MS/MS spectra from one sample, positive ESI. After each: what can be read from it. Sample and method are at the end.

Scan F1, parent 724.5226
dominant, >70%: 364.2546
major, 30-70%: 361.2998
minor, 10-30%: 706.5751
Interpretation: Ion formula probably C41H75NO7P+. Observed at 55.1 min.

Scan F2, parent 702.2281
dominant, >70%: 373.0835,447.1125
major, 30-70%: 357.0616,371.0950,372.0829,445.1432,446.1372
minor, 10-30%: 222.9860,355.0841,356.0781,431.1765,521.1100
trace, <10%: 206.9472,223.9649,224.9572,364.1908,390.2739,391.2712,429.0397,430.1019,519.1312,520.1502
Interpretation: Reads as siloxane background ion. This scan alone may not settle the call. Confidence 0.93. Observed at 55.1 min.

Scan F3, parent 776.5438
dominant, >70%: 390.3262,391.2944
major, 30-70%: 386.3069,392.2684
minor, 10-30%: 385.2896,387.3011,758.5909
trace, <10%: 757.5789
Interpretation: Ion formula probably C45H77NO7P+. The selected precursor is its M+2 isotope peak. Confidence 0.52. Observed at 55.1 min.

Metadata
Species: Homo sapiens
Acquired on: LTQ Orbitrap Velos
Treatment: MERS-CoV delta4b mutant infection
Material: Calu-3 2B4 cells
Method: lipidomics, positive mode
Time: 7 hours
Title: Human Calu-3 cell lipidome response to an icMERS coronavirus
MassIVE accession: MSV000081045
